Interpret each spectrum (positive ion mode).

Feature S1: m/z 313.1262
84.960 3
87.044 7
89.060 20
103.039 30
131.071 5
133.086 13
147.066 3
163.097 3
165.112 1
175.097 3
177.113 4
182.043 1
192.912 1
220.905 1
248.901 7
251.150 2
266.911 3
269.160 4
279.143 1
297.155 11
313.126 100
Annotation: Reads as magnesium adduct ion (MgC15H22O4Na+). Confidence 0.57. It comes off at 97 s.

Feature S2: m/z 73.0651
53.003 9
55.055 100 C4H7+ loss of H2O
56.050 7
56.058 6
57.058 25
73.065 62 precursor
Annotation: C4H9O+; most likely C4H8O as [M+H]+. No structure assigned. Confidence 0.93. It comes off at 97 s.
Candidates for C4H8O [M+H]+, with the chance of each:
0.34 Tetrahydrofuran, C1CCOC1
0.08 Butanone, CCC(C)=O
0.06 2-methylpropanal, CC(C)C=O
0.03 Cyclobutanol, OC1CCC1
0.49 something else

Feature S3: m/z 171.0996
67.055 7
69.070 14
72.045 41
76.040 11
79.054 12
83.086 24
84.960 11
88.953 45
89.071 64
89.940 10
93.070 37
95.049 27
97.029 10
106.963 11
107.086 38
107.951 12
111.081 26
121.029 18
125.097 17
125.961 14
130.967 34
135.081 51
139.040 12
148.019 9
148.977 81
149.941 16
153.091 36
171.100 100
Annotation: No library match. No confident formula. By mass alone: 97.029 C5H5O2+, 95.049 C6H7O+. It comes off at 98 s.

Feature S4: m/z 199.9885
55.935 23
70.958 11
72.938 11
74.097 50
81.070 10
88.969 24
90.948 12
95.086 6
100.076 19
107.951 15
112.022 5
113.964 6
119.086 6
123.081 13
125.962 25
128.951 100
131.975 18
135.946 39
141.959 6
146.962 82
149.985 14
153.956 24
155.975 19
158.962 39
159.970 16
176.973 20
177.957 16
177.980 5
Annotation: Likely inorganic or metal-containing ion. Confidence 0.80. It comes off at 99 s.

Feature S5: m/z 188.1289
69.070 5 C5H9+ loss of C4H9NO3
74.024 11 C2H4NO2+ loss of C7H14O
84.081 23 C5H10N+ loss of C4H8O3
84.960 4
88.953 16
93.070 16 C7H9+ loss of C2H9NO3
95.049 4
102.055 25 C4H8NO2+ loss of C5H10O
105.001 4
107.086 12 C8H11+ loss of CH7NO3
111.081 9 C7H11O+ loss of C2H7NO2
115.112 4
118.065 20 C8H8N+ loss of CH10O3
121.029 4
125.097 4 C8H13O+ loss of CH5NO2
127.076 4 C7H11O2+ loss of C2H7NO
135.081 26 C9H11O+ loss of 2 H2O + NH3
139.040 4
142.069 16
142.123 8 C8H16NO+ loss of CH2O2
144.081 16
146.061 100
147.064 9
153.055 4
153.091 63 C9H13O2+ loss of H2O + NH3
171.065 4
171.102 23 C9H15O3+ loss of NH3
188.130 10 precursor
Annotation: Ion formula probably C9H18NO3+. Confidence 0.83. It comes off at 99 s.

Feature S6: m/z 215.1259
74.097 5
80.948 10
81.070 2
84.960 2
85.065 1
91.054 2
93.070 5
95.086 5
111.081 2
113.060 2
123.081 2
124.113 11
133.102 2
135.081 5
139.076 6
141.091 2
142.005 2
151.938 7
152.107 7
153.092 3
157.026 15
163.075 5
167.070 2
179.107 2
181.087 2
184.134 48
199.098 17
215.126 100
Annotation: Composition C9H20NaO4+; not identified further. Another ion of the same compound would help confirm this. Much of the strong signal is not assigned to this ion. It comes off at 101 s.

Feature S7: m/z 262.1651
61.089 5
64.026 6
70.066 9 C4H8N+ loss of C8H16O5
79.055 11 C6H7+ loss of C6H17NO5
84.960 6
85.029 37 C4H5O2+ loss of C8H19NO3
90.977 89
102.970 8
107.049 13 C7H7O+ loss of C5H17NO4
116.071 90 C5H10NO2+ loss of C7H14O3
120.081 53 C8H10N+ loss of C4H14O5
121.065 59 C8H9O+ loss of C4H15NO4
122.069 7
139.076 26 C8H11O2+ loss of C4H13NO3
149.060 100 C9H9O2+ loss of C3H15NO3
167.071 49 C9H11O3+ loss of C3H13NO2
181.123 9 C11H17O2+ loss of CH7NO3
185.074 11
185.081 76 C9H13O4+ loss of C3H11NO
199.029 7
213.103 8
217.039 10
245.085 52
Annotation: Ion formula probably C12H24NO5+. This spectrum alone may not be enough to confirm it. Confidence 0.59. It comes off at 101 s.

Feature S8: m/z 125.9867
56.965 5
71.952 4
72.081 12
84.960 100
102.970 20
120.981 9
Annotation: Reads as calcium adduct ion (CaC3H4NO2+). Confidence 0.65. It comes off at 102 s.

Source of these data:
Source: Mus musculus
Mass spectrometer: Q Exactive
Study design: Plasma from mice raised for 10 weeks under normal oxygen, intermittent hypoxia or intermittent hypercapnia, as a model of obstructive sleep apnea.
Time: 10 weeks
Material: blood plasma
Data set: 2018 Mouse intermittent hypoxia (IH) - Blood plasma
